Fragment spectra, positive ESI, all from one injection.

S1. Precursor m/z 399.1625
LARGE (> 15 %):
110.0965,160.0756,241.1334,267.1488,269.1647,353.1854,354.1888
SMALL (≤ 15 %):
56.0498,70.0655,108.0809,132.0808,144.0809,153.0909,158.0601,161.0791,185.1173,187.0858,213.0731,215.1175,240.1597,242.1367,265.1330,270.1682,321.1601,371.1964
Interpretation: Composition C17H28NaO9+; not identified further. Another ion of the same compound would help confirm this. Retention time: 17.1 min.

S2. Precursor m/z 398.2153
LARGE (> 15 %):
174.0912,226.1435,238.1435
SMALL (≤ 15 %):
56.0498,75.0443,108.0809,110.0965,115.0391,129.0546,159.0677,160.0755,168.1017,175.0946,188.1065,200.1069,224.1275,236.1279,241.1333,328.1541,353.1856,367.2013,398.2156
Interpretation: Formula candidates: C20H32NO7+, score 0.26. Low-mass fragments fit 110.0965 C7H12N+. Retention time: 17.2 min.

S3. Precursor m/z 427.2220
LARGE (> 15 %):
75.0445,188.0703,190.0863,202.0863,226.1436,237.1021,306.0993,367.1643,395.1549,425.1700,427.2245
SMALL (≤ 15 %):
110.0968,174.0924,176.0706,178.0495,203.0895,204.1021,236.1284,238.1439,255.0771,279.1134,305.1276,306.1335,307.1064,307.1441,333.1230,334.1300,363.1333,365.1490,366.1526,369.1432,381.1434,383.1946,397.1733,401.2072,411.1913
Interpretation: Low-mass fragments fit 110.0968 C7H12N+, 75.0445 C3H7O2+. Retention time: 17.1 min.

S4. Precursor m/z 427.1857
LARGE (> 15 %):
306.0998 [C18H14N2O3+•],427.1836 [precursor]
SMALL (≤ 15 %):
75.0442 [C3H7O2+],188.0706 [C11H10NO2+],190.0860 [C11H12NO2+],202.0866 [C12H12NO2+],237.1026 [C15H13N2O+],254.1382 [C13H20NO4+],255.0764 [C14H11N2O3+],255.1126 [C15H15N2O2+],256.0795,279.1113 [C17H15N2O2+],305.1277 [C19H17N2O2+],307.1043 [C15H17NO6+•],307.1427 [C19H19N2O2+],308.1464,309.1217,309.1584 [C19H21N2O2+],310.1249,333.1246 [C20H17N2O3+ (C3H10O3 lost)],335.1382 [C20H19N2O3+ (C3H8O3 lost)],361.1171 [C21H17N2O4+ (C2H10O2 lost)],362.1213,363.1328 [C21H19N2O4+ (C2H8O2 lost)],365.1493 [C21H21N2O4+ (C2H6O2 lost)],366.1534,367.1646 [C21H23N2O4+ (C2H4O2 lost)],368.1678,369.1414,377.1500 [C22H21N2O4+ (CH6O2 lost)],381.1436 [C21H21N2O5+ (C2H6O lost)],382.1470,394.1476,395.1588 [C22H23N2O5+ (CH4O lost)],409.1782 [C23H25N2O5+ (H2O lost)],425.1709
Interpretation: Ion C23H27N2O6+, likely [M+H]+ of C23H26N2O6; structure open. Retention time: 17.1 min.
Chance of each structure for C23H26N2O6 [M+H]+: Kopsaporine, COC(=O)N1c2ccccc2C23CCN4CC=CC5(CCC12C(O)(C(=O)OC)C5O)C43, p=6% | COC(=O)C1=COC(C)C2CN3Cc4c([nH]c5cc(OC)c(OC)cc5c4=O)C3CC12, p=4% | not listed, p=90%

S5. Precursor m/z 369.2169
LARGE (> 15 %):
144.0806 [C10H10N+],174.0912 [C11H12NO+],367.1637,369.2170 [precursor]
SMALL (≤ 15 %):
56.0498 [C3H6N+],75.0443 [C3H7O2+],82.0653 [C5H8N+],110.0965 [C7H12N+],115.0390 [C5H7O3+],129.0545 [C6H9O3+],130.0647 [C9H8N+],145.0842,158.0964 [C11H12N+],159.0679,166.0856 [C9H12NO2+],170.0965 [C12H12N+],171.1012 [C9H15O3+],198.1126 [C10H16NO3+],200.1063 [C13H14NO+],210.1120 [C11H16NO3+],226.1432 [C12H20NO3+],227.1476,238.1436 [C13H20NO3+],239.1464,251.1551 [C17H19N2+],270.1115 [C16H16NO3+ (C6H13N lost)],293.1265,298.1435 [C18H20NO3+ (C4H9N lost)],307.1438 [C19H19N2O2+ (C3H10O lost)],308.1465,309.1577,337.1550,339.1689 [C20H23N2O3+ (C2H6 lost)],352.1395,353.1460,367.2023
Interpretation: [M+H]+ of C22H28N2O3; probably Hirsutine, CCC1CN2CCc3c([nH]c4ccccc34)C2CC1C(=COC)C(=O)OC or a near isomer. Retention time: 17.1 min.
Chance of each structure for C22H28N2O3 [M+H]+: Hirsutine, CCC1CN2CCc3c([nH]c4ccccc34)C2CC1C(=COC)C(=O)OC, p=10% | not listed, p=90%

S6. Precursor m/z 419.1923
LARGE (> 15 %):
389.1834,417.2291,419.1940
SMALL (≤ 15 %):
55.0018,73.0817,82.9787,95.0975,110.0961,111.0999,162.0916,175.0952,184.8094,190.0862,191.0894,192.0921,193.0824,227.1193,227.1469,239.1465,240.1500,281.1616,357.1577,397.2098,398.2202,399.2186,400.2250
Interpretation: Composition C23H28N2NaO4+; not identified further. Another ion of the same compound would help confirm this. Retention time: 17.2 min.

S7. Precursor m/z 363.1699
LARGE (> 15 %):
363.1702 [precursor]
SMALL (≤ 15 %):
75.0443 [C3H7O2+],107.9671,181.0759 [C12H9N2+],182.0837 [C12H10N2+•],195.0921 [C13H11N2+],206.0842 [C14H10N2+•],207.0916 [C14H11N2+],219.0916 [C15H11N2+],221.1076 [C15H13N2+],233.1081 [C16H13N2+],234.1152 [C16H14N2+•],247.1222 [C17H15N2+],249.1024 [C16H13N2O+],249.1377 [C17H17N2+],250.1098 [C16H14N2O+•],271.1223 [C19H15N2+ (C3H8O3 lost)],277.0962 [C17H13N2O2+ (C5H10O lost)],289.1335 [C19H17N2O+ (C3H6O2 lost)],299.1184 [C20H15N2O+ (C2H8O2 lost)],305.1308,319.1422,331.1418,332.1431,361.1555
Interpretation: Ion C22H23N2O3+, likely [M+H]+ of C22H22N2O3; structure open. Retention time: 17.1 min.
Chance of each structure for C22H22N2O3 [M+H]+: COC(=O)C1=COC(C)C2(C)Cn3ccc4c5ccccc5nc-4c3CC12, p=8% | CCOC(=O)C1=COC(C)C2Cn3ccc4c5ccccc5nc-4c3CC12, p=3% | not listed, p=89%

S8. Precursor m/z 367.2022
LARGE (> 15 %):
365.1861,367.2019 [precursor]
SMALL (≤ 15 %):
75.0443 [C3H7O2+],84.0811 [C5H10N+],119.0491 [C8H7O+],144.0809 [C10H10N+],147.0442 [C9H7O2+],160.0757 [C10H10NO+],166.0862 [C9H12NO2+],174.0913 [C11H12NO+],175.0392 [C10H7O3+],180.1011 [C10H14NO2+],188.1074 [C12H14NO+],197.1073 [C13H13N2+],198.1105,200.1070 [C13H14NO+],202.1225 [C13H16NO+],206.1173 [C12H16NO2+],207.0650,212.1075 [C14H14NO+],224.0668,249.1389 [C17H17N2+],250.1426,278.1536 [C19H20NO+ (C3H7NO2 lost)],279.1505 [C18H19N2O+ (C4H8O2 lost)],293.1659 [C19H21N2O+ (C3H6O2 lost)],296.1286 [C18H18NO3+ (C4H9N lost)],307.1443 [C19H19N2O2+ (C3H8O lost)],307.1810 [C20H23N2O+ (C2H4O2 lost)],309.1579,321.1594 [C20H21N2O2+ (C2H6O lost)],324.1584 [C20H22NO3+ (C2H5N lost)],335.1384,335.1763 [C21H23N2O2+ (CH4O lost)],336.1790,351.1060
Interpretation: Ion formula probably C22H27N2O3+. Retention time: 17.2 min.
Chance of each structure: 16-methoxy-tabersonine, CCC12C=CCN3CCC4(C(=C(C(=O)OC)C1)Nc1cc(OC)ccc14)C32 as [M+H]+, p=24% | Venenatine, COC(=O)C1C(O)CCC2CN3CCc4c([nH]c5cccc(OC)c45)C3CC21 as [M+H-H2O]+, p=3% | not listed, p=73%

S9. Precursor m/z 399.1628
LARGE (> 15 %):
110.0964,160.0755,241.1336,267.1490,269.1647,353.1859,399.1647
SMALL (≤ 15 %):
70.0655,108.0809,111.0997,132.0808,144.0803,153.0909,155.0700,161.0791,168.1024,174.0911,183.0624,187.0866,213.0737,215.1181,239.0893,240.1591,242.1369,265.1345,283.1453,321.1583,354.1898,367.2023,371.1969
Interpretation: Low-mass fragments fit 132.0808 C9H10N+, 110.0964 C7H12N+, 108.0809 C7H10N+, 70.0655 C4H8N+. Retention time: 17.2 min.

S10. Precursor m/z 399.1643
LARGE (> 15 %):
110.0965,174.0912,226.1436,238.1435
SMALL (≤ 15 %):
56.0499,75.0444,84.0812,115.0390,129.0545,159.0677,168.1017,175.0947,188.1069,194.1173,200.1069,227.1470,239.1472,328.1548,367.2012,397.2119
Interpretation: Ion formula probably C17H28NaO9+. Another ion of the same compound would help confirm this. Some main peaks are unassigned, so the spectrum may be mixed. Retention time: 17.2 min.

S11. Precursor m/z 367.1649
LARGE (> 15 %):
144.0807 [C10H10N+],307.1436 [C19H19N2O2+ (C2H4O2 lost)],367.1639 [precursor]
SMALL (≤ 15 %):
56.0498 [C3H6N+],84.0811 [C5H10N+],108.0810 [C7H10N+],110.0963 [C7H12N+],130.0651 [C9H8N+],158.0962 [C11H12N+],166.0857 [C9H12NO2+],170.0961 [C12H12N+],171.1013,197.1068 [C13H13N2+],199.1221 [C13H15N2+],224.1273 [C12H18NO3+],226.1436,237.1017 [C15H13N2O+],238.1437,250.1084 [C13H16NO4+],251.1161,251.1544 [C17H19N2+],264.1257,278.1045 [C17H14N2O2+•],279.1126 [C17H15N2O2+ (C4H8O2 lost)],279.1479 [C18H19N2O+ (C3H4O3 lost)],292.1203 [C18H16N2O2+•],293.1252,298.1432 [C18H20NO3+ (C3H3NO lost)],308.1462,309.1598 [C19H21N2O2+ (C2H2O2 lost)],335.1387 [C20H19N2O3+ (CH4O lost)],337.1910,352.1412 [C20H20N2O4+•],352.1843,353.1455,365.1851
Interpretation: Ion C21H23N2O4+, likely [M+H]+ of C21H22N2O4; structure open. Retention time: 17.1 min.

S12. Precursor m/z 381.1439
LARGE (> 15 %):
321.1230 [C19H17N2O3+ (C2H4O2 lost)],322.1260,381.1437 [precursor]
SMALL (≤ 15 %):
306.0997 [C18H14N2O3+•],349.1181 [C20H17N2O4+ (CH4O lost)]
Interpretation: Ion formula probably C21H21N2O5+. Retention time: 17.1 min.

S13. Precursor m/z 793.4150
LARGE (> 15 %):
174.0912 [C11H12NO+],397.2119 [C23H29N2O4+],398.2160
SMALL (≤ 15 %):
75.0443,108.0810 [C7H10N+],115.0393,175.0946,192.1018,214.1100,224.1279 [C12H18NO3+],236.1281 [C13H18NO3+],238.1435 [C13H20NO3+],345.1599,399.2251 [C18H31N4O6+],793.4149 [precursor]
Interpretation: Ion formula probably C46H57N4O8+. Retention time: 17.2 min.

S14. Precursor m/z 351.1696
LARGE (> 15 %):
335.1387 [C20H19N2O3+ (CH4 lost)],351.1701 [precursor]
SMALL (≤ 15 %):
293.1284,336.1439,337.1476
Interpretation: Ion formula probably C21H23N2O3+. Retention time: 17.2 min.

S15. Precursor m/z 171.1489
LARGE (> 15 %):
72.0447 [C3H6NO+ (C6H13N lost)],89.0711 [C3H9N2O+ (C6H10 lost)],171.1490 [precursor]
SMALL (≤ 15 %):
55.0546 [C4H7+],83.0858 [C6H11+ (C3H8N2O lost)],88.9528,90.0746,148.9768
Interpretation: Ion C9H19N2O+, likely [M+H]+ of C9H18N2O; structure open. Retention time: 17.1 min.
Chance of each structure for C9H18N2O [M+H]+: 3-Cyclohexyl-1,1-dimethylurea, CN(C)C(=O)NC1CCCCC1, p=14% | not listed, p=86%

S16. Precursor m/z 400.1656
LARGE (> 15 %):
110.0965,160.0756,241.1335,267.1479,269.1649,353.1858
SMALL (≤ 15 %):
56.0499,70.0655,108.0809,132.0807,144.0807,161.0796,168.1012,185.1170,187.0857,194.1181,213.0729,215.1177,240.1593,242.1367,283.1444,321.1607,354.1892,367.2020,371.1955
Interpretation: Low-mass fragments fit 132.0807 C9H10N+, 110.0965 C7H12N+, 108.0809 C7H10N+, 70.0655 C4H8N+. Retention time: 17.1 min.

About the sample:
Species: Mitragyna speciosa
Instrument: Q Exactive Plus
Strain: red vein
Material: leaf
Method: positive mode, Q Exactive Plus
Study: Mitragyna speciosa alkaloid fraction from MeOH crude extract
Repository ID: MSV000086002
